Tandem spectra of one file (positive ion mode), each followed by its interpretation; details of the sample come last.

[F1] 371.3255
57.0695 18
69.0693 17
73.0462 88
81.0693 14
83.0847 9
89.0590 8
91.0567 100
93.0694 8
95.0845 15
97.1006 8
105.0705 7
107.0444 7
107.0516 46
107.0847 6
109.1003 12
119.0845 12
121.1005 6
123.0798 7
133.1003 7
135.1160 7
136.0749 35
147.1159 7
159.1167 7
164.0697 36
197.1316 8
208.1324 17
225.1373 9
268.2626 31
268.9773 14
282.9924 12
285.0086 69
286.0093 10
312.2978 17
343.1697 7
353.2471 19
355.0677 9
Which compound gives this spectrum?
Small ions: 147.1159 C11H15+, 136.0749 C8H10NO+, 135.1160 C10H15+, 133.1003 C10H13+, 123.0798 C8H11O+, 121.1005 C9H13+, 119.0845 C9H11+, 109.1003 C8H13+, 107.0847 C8H11+, 97.1006 C7H13+, 95.0845 C7H11+, 93.0694 C7H9+, 89.0590 C4H9O2+, 83.0847 C6H11+, 81.0693 C6H9+, 69.0693 C5H9+, 57.0695 C4H9+. Observed at 12.7 min.

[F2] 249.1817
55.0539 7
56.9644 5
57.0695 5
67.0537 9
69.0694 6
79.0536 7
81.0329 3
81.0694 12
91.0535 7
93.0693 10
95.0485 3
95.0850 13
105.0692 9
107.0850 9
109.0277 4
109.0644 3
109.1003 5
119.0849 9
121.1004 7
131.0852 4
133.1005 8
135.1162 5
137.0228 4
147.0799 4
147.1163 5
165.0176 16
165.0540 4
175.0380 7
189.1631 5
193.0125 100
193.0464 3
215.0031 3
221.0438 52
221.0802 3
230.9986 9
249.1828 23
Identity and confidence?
Ion formula C14H26NaO2+; adduct and structure open. Another ion of the same compound would help confirm this. Some main peaks are unassigned, so the spectrum may be mixed. Observed at 12.7 min.

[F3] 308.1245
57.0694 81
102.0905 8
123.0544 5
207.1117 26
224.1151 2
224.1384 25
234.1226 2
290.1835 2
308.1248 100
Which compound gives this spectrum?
Likely Piperine, O=C(C=CC=Cc1ccc2c(c1)OCO2)N1CCCCC1 (C17H19NO3, [M+Na]+). Observed at 12.7 min.
Ranked candidates for C17H19NO3 [M+Na]+: Piperine, O=C(C=CC=Cc1ccc2c(c1)OCO2)N1CCCCC1, p=0.80; something else, p=0.20
Fragment ions: 308.1248 C17H19NNaO3+ precursor; 224.1384 C14H19NNa+; 102.0905 C5H12NO+; 57.0694 C4H9+

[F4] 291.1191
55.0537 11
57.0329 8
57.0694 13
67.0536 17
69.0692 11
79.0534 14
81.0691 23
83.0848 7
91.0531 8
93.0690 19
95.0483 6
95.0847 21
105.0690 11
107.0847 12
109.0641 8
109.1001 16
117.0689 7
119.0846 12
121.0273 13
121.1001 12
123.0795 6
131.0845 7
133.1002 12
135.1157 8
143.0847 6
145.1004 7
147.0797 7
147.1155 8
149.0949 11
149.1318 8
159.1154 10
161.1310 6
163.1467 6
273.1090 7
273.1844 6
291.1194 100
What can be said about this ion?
Ion C14H20NaO5+, likely [M+Na]+ of C14H20O5; structure open. Observed at 12.7 min.
Fragment ions: 291.1194 C14H20NaO5+ precursor; 163.1467 C12H19+; 161.1310 C12H17+; 159.1154 C12H15+; 149.1318 C11H17+; 149.0949 C10H13O+; 147.1155 C11H15+; 147.0797 C10H11O+; 145.1004 C11H13+; 143.0847 C11H11+; 135.1157 C10H15+; 133.1002 C10H13+; 131.0845 C10H11+; 123.0795 C8H11O+; 121.1001 C9H13+; 121.0273 C7H5O2+; 119.0846 C9H11+; 117.0689 C9H9+; 109.1001 C8H13+; 109.0641 C7H9O+; 107.0847 C8H11+; 105.0690 C8H9+; 95.0847 C7H11+; 95.0483 C6H7O+; 93.0690 C7H9+; 91.0531 C7H7+; 83.0848 C6H11+; 81.0691 C6H9+; 79.0534 C6H7+; 69.0692 C5H9+; 67.0536 C5H7+; 57.0694 C4H9+; 57.0329 C3H5O+; 55.0537 C4H7+

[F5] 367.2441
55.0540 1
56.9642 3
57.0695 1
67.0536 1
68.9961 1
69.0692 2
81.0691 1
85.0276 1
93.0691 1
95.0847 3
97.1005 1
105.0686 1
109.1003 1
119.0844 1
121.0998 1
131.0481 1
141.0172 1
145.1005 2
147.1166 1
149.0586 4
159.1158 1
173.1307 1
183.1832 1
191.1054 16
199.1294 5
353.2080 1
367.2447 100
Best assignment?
Best ion formula, uncertain: C19H36NaO5+. Observed at 12.7 min.
Fragment ions: 367.2447 C19H36NaO5+ precursor; 199.1294 C9H20NaO3+; 191.1054 C12H15O2+; 173.1307 C13H17+; 159.1158 C12H15+; 149.0586 C9H9O2+; 147.1166 C11H15+; 145.1005 C11H13+; 131.0481 C9H7O+; 121.0998 C9H13+; 119.0844 C9H11+; 109.1003 C8H13+; 105.0686 C8H9+; 97.1005 C7H13+; 95.0847 C7H11+; 93.0691 C7H9+; 85.0276 C4H5O2+; 81.0691 C6H9+; 69.0692 C5H9+; 68.9961 C3HO2+; 67.0536 C5H7+; 57.0695 C4H9+; 55.0540 C4H7+

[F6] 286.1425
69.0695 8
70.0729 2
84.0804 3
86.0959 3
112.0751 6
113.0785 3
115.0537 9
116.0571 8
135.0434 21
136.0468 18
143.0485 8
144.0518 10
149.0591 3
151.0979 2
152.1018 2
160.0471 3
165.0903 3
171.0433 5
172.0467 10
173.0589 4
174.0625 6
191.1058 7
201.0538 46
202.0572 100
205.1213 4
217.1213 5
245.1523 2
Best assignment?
Ion formula C17H20NO3+; adduct and structure open. Some main peaks are unassigned, so the spectrum may be mixed. Observed at 12.7 min.

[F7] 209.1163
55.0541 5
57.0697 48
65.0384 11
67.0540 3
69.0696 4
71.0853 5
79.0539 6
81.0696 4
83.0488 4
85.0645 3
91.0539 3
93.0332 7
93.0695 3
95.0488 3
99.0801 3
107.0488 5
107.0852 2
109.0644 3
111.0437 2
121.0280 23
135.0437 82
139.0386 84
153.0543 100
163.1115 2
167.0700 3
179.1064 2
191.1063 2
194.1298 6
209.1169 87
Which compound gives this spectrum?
Ion C12H17O3+, likely [M+H]+ of C12H16O3; structure open. Observed at 12.7 min.
Fragment ions: 209.1169 C12H17O3+ precursor; 153.0543 C8H9O3+; 139.0386 C7H7O3+; 135.0437 C8H7O2+; 121.0280 C7H5O2+; 107.0488 C7H7O+; 93.0332 C6H5O+; 83.0488 C5H7O+; 79.0539 C6H7+; 71.0853 C5H11+; 69.0696 C5H9+; 65.0384 C5H5+; 57.0697 C4H9+; 55.0541 C4H7+

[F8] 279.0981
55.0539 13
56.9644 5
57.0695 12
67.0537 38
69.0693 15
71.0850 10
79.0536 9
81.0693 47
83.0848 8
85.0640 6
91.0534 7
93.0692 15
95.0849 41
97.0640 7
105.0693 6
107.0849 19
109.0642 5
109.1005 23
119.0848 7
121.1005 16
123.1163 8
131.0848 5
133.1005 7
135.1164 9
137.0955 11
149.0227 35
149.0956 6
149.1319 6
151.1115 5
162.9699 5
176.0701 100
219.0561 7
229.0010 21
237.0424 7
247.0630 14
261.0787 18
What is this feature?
Small ions: 137.0955 C9H13O+, 133.1005 C10H13+, 131.0848 C10H11+, 123.1163 C9H15+, 121.1005 C9H13+, 119.0848 C9H11+, 109.1005 C8H13+, 109.0642 C7H9O+, 107.0849 C8H11+, 105.0693 C8H9+, 97.0640 C6H9O+, 95.0849 C7H11+, 93.0692 C7H9+, 91.0534 C7H7+, 85.0640 C5H9O+, 83.0848 C6H11+, 81.0693 C6H9+, 79.0536 C6H7+, 71.0850 C5H11+, 69.0693 C5H9+, 67.0537 C5H7+, 57.0695 C4H9+, 55.0539 C4H7+. Observed at 12.7 min.

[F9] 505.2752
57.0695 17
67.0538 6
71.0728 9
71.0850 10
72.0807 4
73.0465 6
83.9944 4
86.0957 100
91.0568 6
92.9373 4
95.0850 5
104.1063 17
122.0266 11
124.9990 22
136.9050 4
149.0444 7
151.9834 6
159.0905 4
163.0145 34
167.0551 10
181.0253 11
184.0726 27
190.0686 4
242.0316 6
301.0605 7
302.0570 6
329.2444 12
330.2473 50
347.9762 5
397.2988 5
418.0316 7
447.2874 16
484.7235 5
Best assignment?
Small ions: 167.0551 C6H7N4O2+, 149.0444 C6H5N4O+, 104.1063 C5H14NO+, 95.0850 C7H11+, 86.0957 C5H12N+, 71.0850 C5H11+, 67.0538 C5H7+, 57.0695 C4H9+. Observed at 12.7 min.

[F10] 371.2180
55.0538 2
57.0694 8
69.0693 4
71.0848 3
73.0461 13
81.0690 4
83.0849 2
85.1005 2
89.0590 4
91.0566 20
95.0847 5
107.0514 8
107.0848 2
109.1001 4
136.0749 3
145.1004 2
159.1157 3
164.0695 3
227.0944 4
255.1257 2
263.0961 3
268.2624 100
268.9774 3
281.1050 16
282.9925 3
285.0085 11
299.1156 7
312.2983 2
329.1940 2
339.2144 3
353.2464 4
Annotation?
Ion formula C16H36O7P+; adduct and structure open. Another ion of the same compound would help confirm this. Observed at 12.7 min.

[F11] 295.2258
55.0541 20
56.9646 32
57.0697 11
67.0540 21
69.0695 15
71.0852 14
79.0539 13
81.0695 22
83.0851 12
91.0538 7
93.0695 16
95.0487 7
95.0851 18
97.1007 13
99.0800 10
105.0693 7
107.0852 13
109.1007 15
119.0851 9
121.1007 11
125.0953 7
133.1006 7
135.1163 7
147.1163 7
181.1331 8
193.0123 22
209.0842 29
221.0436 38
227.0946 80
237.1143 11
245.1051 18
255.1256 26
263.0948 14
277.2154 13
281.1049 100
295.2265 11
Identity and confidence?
Ion formula C18H31O3+; adduct and structure open. Some main peaks are unassigned, so the spectrum may be mixed. Observed at 12.7 min.

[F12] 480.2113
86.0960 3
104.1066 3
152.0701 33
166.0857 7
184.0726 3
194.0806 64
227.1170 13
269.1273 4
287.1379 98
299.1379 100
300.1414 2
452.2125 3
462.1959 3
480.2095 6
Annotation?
Ion C26H30N3O6+, likely [M+H]+ of C26H29N3O6; structure open. Observed at 12.7 min.
Ranked candidates for C26H29N3O6 [M+H]+: C=CC1=C(C)C(=Cc2[nH]c(Cc3[nH]c(C=O)c(C)c3CCC(=O)O)c(CCC(=O)O)c2C)NC1=O, p=0.22; C=CC1=C(C)C(=O)NC1=Cc1[nH]c(Cc2[nH]c(C=O)c(C)c2CCC(=O)O)c(CCC(=O)O)c1C, p=0.18; something else, p=0.60
Fragment ions: 480.2095 C26H30N3O6+ precursor; 287.1379 C16H19N2O3+; 227.1170 C14H15N2O+; 194.0806 C10H12NO3+; 166.0857 C9H12NO2+; 152.0701 C8H10NO2+

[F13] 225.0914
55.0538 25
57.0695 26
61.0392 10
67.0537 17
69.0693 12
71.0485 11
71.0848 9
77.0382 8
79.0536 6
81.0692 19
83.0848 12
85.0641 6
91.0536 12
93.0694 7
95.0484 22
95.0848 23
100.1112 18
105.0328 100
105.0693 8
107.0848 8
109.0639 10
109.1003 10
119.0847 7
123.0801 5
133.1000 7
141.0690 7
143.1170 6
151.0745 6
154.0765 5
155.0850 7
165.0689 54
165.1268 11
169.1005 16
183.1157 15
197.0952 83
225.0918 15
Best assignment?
Precursor loses CO to 197.0952, C2H4O2 to 165.0689. Small ions: 169.1005 C13H13+, 165.0689 C13H9+, 143.1170 C7H15N2O+, 141.0690 C11H9+, 133.1000 C10H13+, 119.0847 C9H11+, 105.0693 C8H9+, 100.1112 C6H14N+, 93.0694 C7H9+, 91.0536 C7H7+, 85.0641 C5H9O+, 83.0848 C6H11+, 79.0536 C6H7+, 77.0382 C6H5+, 71.0848 C5H11+, 71.0485 C4H7O+, 69.0693 C5H9+, 67.0537 C5H7+, 57.0695 C4H9+, 55.0538 C4H7+. Observed at 12.7 min.

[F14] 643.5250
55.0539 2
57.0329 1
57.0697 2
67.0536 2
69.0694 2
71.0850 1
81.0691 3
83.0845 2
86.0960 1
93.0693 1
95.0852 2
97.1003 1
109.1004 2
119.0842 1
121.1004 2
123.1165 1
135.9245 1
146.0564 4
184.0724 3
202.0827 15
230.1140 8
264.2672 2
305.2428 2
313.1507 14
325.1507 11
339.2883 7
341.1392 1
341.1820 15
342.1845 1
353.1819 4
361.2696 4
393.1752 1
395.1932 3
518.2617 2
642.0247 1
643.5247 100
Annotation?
Ion formula C39H72NaO5+; adduct and structure open. This scan alone may not settle the call. Observed at 12.7 min.

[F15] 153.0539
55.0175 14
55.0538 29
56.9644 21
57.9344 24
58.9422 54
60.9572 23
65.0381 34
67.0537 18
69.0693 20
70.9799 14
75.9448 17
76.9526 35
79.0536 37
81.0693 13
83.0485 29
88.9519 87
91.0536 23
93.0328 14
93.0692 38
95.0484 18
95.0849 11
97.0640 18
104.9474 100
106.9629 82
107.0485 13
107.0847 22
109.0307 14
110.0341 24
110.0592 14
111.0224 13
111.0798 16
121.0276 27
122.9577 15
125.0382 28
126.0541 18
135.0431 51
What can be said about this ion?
Ion C8H9O3+, likely [M+H]+ of C8H8O3; structure open. Observed at 12.7 min.

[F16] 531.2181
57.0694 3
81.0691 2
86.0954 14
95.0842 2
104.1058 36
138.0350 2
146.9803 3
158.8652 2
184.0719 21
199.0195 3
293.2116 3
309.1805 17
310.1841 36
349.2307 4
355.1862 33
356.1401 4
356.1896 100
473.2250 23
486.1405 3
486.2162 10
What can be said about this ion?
Precursor loses C6H8O6 to 355.1862. Small ions: 104.1058 C5H14NO+, 86.0954 C5H12N+. Observed at 12.7 min.

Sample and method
Source: Homo sapiens
Mass spectrometer: Orbitrap Fusion Lumos
Sample: material: plasma (NIST RM 8231 suite); method: C18 HSS T3, positive mode; extract: cold ethanol protein precipitation; group: suite 1 material C
Project: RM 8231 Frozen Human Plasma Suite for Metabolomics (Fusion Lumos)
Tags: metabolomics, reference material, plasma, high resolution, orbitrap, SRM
